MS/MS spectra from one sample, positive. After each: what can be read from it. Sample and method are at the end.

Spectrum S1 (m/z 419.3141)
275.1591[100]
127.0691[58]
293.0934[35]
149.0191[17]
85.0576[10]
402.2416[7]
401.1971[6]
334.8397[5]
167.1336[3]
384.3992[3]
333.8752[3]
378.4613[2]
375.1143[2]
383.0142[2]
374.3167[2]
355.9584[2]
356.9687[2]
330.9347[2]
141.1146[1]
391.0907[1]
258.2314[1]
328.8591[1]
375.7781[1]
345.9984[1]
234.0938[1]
Best ion formula, uncertain: C26H43O4+. Much of the strong signal is not assigned to this ion. Elutes at 103 s.

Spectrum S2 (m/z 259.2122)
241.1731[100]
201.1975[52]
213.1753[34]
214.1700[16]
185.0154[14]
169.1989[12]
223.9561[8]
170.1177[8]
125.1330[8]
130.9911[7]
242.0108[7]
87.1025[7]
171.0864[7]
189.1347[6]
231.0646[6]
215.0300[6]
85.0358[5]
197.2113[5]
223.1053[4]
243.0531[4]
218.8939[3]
Low-mass fragments fit 170.1177 C9H16NO2+. Formula: undetermined. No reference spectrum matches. Elutes at 234 s.

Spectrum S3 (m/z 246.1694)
246.1693[100] = C12H24NO4+ precursor
187.0959[36] = C9H15O4+ loss of C3H9N
144.1015[2] = C7H14NO2+ loss of C5H10O2
102.0912[1]
146.1172[1]
Best ion formula, uncertain: C12H24NO4+. Elutes at 238 s.

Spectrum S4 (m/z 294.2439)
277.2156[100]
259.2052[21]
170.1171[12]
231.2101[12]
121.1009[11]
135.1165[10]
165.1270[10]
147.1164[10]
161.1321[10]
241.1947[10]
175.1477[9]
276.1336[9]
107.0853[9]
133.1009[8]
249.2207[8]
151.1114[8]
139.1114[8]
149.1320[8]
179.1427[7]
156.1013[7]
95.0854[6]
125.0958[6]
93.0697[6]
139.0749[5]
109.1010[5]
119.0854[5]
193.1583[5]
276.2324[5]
Low-mass fragments fit 165.1270 C11H17O+, 161.1321 C12H17+, 151.1114 C10H15O+, 149.1320 C11H17+, 147.1164 C11H15+, 139.1114 C9H15O+, 135.1165 C10H15+, 133.1009 C10H13+, 125.0958 C8H13O+, 121.1009 C9H13+, 119.0854 C9H11+, 109.1010 C8H13+, 107.0853 C8H11+, 95.0854 C7H11+, 93.0697 C7H9+. Formula: undetermined. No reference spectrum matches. Elutes at 327 s.

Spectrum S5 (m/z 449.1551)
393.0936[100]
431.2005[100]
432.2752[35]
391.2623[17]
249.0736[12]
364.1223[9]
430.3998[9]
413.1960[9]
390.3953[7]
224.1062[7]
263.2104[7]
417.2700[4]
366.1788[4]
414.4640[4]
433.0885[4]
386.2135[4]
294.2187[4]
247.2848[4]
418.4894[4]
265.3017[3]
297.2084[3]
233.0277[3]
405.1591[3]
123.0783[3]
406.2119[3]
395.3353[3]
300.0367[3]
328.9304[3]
Best ion formula, uncertain: C24H26NaO7+. Elutes at 353 s.

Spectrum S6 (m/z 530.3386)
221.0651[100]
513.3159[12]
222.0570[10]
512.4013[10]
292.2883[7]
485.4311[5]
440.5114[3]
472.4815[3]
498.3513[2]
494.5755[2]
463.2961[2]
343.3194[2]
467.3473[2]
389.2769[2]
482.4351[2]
Ranked ion formulas (unconfirmed): C24H49N3NaO8+ (59% of fragment height). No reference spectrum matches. Elutes at 426 s.

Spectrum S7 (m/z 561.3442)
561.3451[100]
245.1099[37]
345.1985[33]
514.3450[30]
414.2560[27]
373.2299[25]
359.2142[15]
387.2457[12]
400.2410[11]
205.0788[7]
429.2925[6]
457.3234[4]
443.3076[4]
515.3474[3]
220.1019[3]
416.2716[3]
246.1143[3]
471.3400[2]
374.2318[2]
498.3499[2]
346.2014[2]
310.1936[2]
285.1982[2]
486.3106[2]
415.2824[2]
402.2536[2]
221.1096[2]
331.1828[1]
Ranked ion formulas (unconfirmed): C30H49N4O4S+ (97% of fragment height). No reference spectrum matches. Elutes at 453 s.

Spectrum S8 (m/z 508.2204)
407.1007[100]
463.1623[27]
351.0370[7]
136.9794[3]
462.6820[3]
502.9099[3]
Mass differences fit C2H7N to 463.1623. Ranked ion formulas (unconfirmed): C22H40NO8P2+ (85% of fragment height). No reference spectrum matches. Elutes at 567 s.

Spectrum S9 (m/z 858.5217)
673.5166[100]
771.4899[58] = C43H73NaO8P+ loss of C3H5NO2
651.5532[19]
760.6735[14]
207.9024[14]
691.5389[4]
674.6172[2]
500.1663[2]
772.2936[2]
402.2750[1]
Tentatively the lipid PS 40:6 (C46H78NO10P, [M+Na]+). Another ion of the same compound would help confirm this. Elutes at 617 s.

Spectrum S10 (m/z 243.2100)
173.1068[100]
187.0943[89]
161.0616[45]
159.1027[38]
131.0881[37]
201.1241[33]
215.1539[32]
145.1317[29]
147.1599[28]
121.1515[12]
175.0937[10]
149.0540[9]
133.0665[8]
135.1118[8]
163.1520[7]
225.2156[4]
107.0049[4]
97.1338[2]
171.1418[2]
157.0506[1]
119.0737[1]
Formula: undetermined. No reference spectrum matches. Elutes at 630 s.

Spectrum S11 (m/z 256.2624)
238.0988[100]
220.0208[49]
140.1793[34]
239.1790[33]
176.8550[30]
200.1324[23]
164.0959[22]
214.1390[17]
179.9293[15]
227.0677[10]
Best ion formula, uncertain: C16H34NO+. Elutes at 798 s.

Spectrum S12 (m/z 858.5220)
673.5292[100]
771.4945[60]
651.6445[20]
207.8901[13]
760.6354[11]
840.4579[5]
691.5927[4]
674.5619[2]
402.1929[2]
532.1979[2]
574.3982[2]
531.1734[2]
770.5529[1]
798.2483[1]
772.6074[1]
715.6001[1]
Ion C46H78NNaO10P+, likely [M+Na]+ of C46H78NO10P; structure open. Class: Glycerophospholipids. A better scan would help confirm this. Elutes at 1294 s.

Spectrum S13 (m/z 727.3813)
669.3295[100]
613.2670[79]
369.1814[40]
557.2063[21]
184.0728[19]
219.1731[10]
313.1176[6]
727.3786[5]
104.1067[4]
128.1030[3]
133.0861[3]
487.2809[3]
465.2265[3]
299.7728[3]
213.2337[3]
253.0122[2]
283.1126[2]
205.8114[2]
Ranked ion formulas (unconfirmed): C32H59N2O16+ (86% of fragment height). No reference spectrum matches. Elutes at 1379 s.

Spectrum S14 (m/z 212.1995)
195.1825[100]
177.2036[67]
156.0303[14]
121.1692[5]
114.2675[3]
Best ion formula, uncertain: C13H26NO+. Much of the strong signal is not assigned to this ion. Elutes at 1448 s.

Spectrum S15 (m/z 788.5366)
184.0728[100] = C5H15NO4P+
227.1999[74] = C14H27O2+
133.0854[24]
177.1121[5]
117.0907[3]
426.9445[3]
217.1666[2]
358.2401[2]
714.1883[2]
607.4815[2]
754.0317[2]
468.2224[2]
717.9684[2]
122.1077[2]
425.3800[1]
239.1418[1]
172.1754[1]
183.1807[1]
93.1028[1]
Tentatively the lipid PS 36:2 (C42H78NO10P, [M+H]+). A better scan would help confirm this. Elutes at 1508 s.

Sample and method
Species: Mus musculus
Instrument: LTQ Orbitrap Velos
This injection: extract: MPLEx chloroform/methanol, lipid phase; method: LC-MS/MS lipidomics, positive mode, C18 150 mm; time: 4 days; strain: C57BL/6J; material: brain cortex; treatment: wild-type West Nile virus
Study: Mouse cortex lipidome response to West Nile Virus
